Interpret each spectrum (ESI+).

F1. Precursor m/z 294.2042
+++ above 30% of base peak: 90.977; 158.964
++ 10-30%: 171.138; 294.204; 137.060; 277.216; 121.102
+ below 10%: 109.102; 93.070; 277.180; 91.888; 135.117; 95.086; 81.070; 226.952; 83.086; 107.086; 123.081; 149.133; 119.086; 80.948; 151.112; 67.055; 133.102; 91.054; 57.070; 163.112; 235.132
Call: Ion formula C15H29NNaO3+; adduct and structure open. This ion alone may not settle the call. Some main peaks are unassigned, so the spectrum may be mixed. Eluted at 4.4 min.

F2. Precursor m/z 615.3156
+++ above 30% of base peak: 59.050 [C3H7O+]; 313.152 [C16H22N2NaO3+]; 202.084 [C10H13NNaO2+]
++ 10-30%: 117.091 [C6H13O2+]; 325.153 [C17H22N2NaO3+]; 175.133 [C9H19O3+]
+ below 10%: 146.058 [C7H9NNaO+]; 89.060; 57.034 [C3H5O+]; 315.167; 314.154; 60.053; 420.259; 203.087; 222.041 [C10H8NO5+]; 558.035; 160.996
Call: Tentatively Urobilinogen, CCC1=C(C)C(Cc2[nH]c(Cc3[nH]c(CC4NC(=O)C(C)=C4CC)c(C)c3CCC(=O)O)c(CCC(=O)O)c2C)NC1=O (C33H44N4O6, [M+Na]+). This scan alone may not settle the call. Estimated probability 0.69. Eluted at 4.5 min.
Structure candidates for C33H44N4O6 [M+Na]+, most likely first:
- 69% Urobilinogen, CCC1=C(C)C(Cc2[nH]c(Cc3[nH]c(CC4NC(=O)C(C)=C4CC)c(C)c3CCC(=O)O)c(CCC(=O)O)c2C)NC1=O
- 7% CCC1=C(C)C(Cc2[nH]c(Cc3[nH]c(CC4NC(=O)C(CC)=C4C)c(C)c3CCC(=O)O)c(CCC(=O)O)c2C)NC1=O
- 24% other

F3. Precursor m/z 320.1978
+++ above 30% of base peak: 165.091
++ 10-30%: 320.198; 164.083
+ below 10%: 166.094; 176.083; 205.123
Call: Formula candidates: C15H31NO4P+ (score 0.60, explains 85%); C17H26N3O3+ (score 0.09, explains 79%). If right, neutral C15H30NO4P, [M+H]+. Eluted at 4.8 min.

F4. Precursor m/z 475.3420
+++ above 30% of base peak: 165.091 [C10H13O2+]; 119.086 [C9H11+]
++ 10-30%: 135.081 [C9H11O+]
+ below 10%: 166.095; 109.101 [C8H13+]; 133.065 [C9H9O+]; 205.122 [C13H17O2+]; 93.070 [C7H9+]; 81.070 [C6H9+]; 370.125; 339.156; 289.219; 90.977; 151.881; 69.034 [C4H5O+]; 342.196; 133.037; 393.675; 161.961; 135.117 [C10H15+]; 364.226; 59.929; 51.065
Call: Tentative composition C29H47O5+. Estimated probability 0.79. Eluted at 4.8 min.
Structure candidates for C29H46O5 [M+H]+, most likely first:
- 8% Cc1c(C)c2c(c(C)c1OC(=O)CCCC(=O)O)CCC(C)(CCCC(C)CCCC(C)C)O2
- 4% CCCCC(C)CCCC1(C)CCc2c(C)c(OC(=O)CCC(=O)OC(C)C)c(C)c(C)c2O1
- 88% other

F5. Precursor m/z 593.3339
+++ above 30% of base peak: 180.102 [C10H14NO2+]; 303.170 [C17H23N2O3+]
++ 10-30%: 304.174; 124.076 [C7H10NO+]; 181.106
+ below 10%: 344.172
Call: Tentatively Urobilinogen, CCC1=C(C)C(Cc2[nH]c(Cc3[nH]c(CC4NC(=O)C(C)=C4CC)c(C)c3CCC(=O)O)c(CCC(=O)O)c2C)NC1=O (C33H44N4O6, [M+H]+). Class: Tetrapyrroles and derivatives. Estimated probability 0.63. Eluted at 4.6 min.
Structure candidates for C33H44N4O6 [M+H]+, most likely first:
- 63% Urobilinogen, CCC1=C(C)C(Cc2[nH]c(Cc3[nH]c(CC4NC(=O)C(C)=C4CC)c(C)c3CCC(=O)O)c(CCC(=O)O)c2C)NC1=O
- 6% CCC1=C(C)C(Cc2[nH]c(Cc3[nH]c(CC4NC(=O)C(CC)=C4C)c(C)c3CCC(=O)O)c(CCC(=O)O)c2C)NC1=O
- 31% other

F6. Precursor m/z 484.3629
+++ above 30% of base peak: 413.305 [C27H41O3+ loss of H9NO3]; 431.316 [C27H43O4+ loss of 2 H2O + NH3]; 414.308
++ 10-30%: 432.318; 101.060 [C5H9O2+]
+ below 10%: 95.086 [C7H11+]; 145.101 [C11H13+]; 213.164 [C16H21+]; 367.300 [C26H39O+ loss of CH11NO5]; 81.070 [C6H9+]; 227.180 [C17H23+]; 253.195 [C19H25+]; 255.210 [C19H27+]; 113.096 [C7H13O+]; 241.196 [C18H25+]; 354.064; 107.086 [C8H11+]; 159.117 [C12H15+]; 147.117 [C11H15+]; 133.086; 199.149 [C15H19+]; 121.101; 484.360 [C27H50NO6+ (precursor)]; 131.086; 109.102; 187.854; 332.692; 133.102
Call: Likely CC(CCCC(CO)C(=O)O)C1CCC2C3C(O)CC4CC(O)CCC4(C)C3CC(O)C12C or a close isomer (C27H46O6, [M+NH4]+). Class: Steroids and steroid derivatives. Estimated probability 0.79. Eluted at 4.5 min.
Structure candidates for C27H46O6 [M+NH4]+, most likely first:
- 29% CC(CCC(O)C(C)C(=O)O)C1CCC2C3C(O)CC4CC(O)CCC4(C)C3CC(O)C12C
- 9% CC(CCCC(C)(O)C(=O)O)C1CCC2C3C(O)CC4CC(O)CCC4(C)C3CC(O)C12C
- 8% CC(CC(O)CC(C)C1CCC2C3C(O)CC4CC(O)CCC4(C)C3CC(O)C12C)C(=O)O
- 7% CC(CCCC(C)C1CCC2C3C(O)C(O)C4CC(O)CCC4(C)C3CC(O)C12C)C(=O)O
- 5% CC(CCCC(CO)C(=O)O)C1CCC2C3C(O)CC4CC(O)CCC4(C)C3CC(O)C12C
- 42% other

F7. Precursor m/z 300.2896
+++ above 30% of base peak: 60.045 [C2H6NO+]; 282.279 [C18H36NO+ loss of H2O]; 95.086 [C7H11+]; 300.289 [C18H38NO2+ (precursor)]; 89.060
++ 10-30%: 81.070 [C6H9+]; 97.101 [C7H13+]; 133.086; 256.227 [C15H30NO2+ loss of C3H8]; 109.101 [C8H13+ loss of C10H25NO2]; 93.070 [C7H9+]; 69.070 [C5H9+]; 107.086 [C8H11+ loss of C10H27NO2]; 283.282; 67.055 [C5H7+]; 97.065 [C6H9O+]; 121.101 [C9H13+ loss of C9H25NO2]; 88.076 [C4H10NO+]; 96.922; 57.070 [C4H9+]; 283.176; 106.086 [C4H12NO2+ loss of C14H26]; 283.058; 229.190; 241.843; 86.097 [C5H12N+]; 203.179; 149.096
Call: Ion C18H38NO2+, likely [M+H]+ of C18H37NO2; structure open. Estimated probability 0.82. Eluted at 4.7 min.

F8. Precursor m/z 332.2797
+++ above 30% of base peak: 279.232 [C18H31O2+ loss of 2 H2O + NH3]; 95.086 [C7H11+]; 81.070 [C6H9+]; 280.236
++ 10-30%: 85.101 [C6H13+]; 71.086 [C5H11+]; 67.055 [C5H7+]; 109.101 [C8H13+]; 113.096 [C7H13O+]; 99.081 [C6H11O+]; 261.221 [C18H29O+ loss of H9NO3]; 86.096; 69.070 [C5H9+]; 147.117 [C11H15+ loss of C7H23NO4]; 135.117 [C10H15+ loss of C8H23NO4]; 83.086 [C6H11+]
+ below 10%: 123.117 [C9H15+]; 128.954; 121.101 [C9H13+]; 149.133 [C11H17+ loss of C7H21NO4]; 137.133 [C10H17+ loss of C8H21NO4]; 107.086 [C8H11+]; 243.211 [C18H27+ loss of H11NO4]; 91.889; 97.065 [C6H9O+]; 161.132 [C12H17+ loss of C6H21NO4]; 93.070 [C7H9+]; 149.060
Call: Ion C18H38NO4+, likely [M+NH4]+ of C18H34O4; structure open. Estimated probability 0.95. Eluted at 4.8 min.
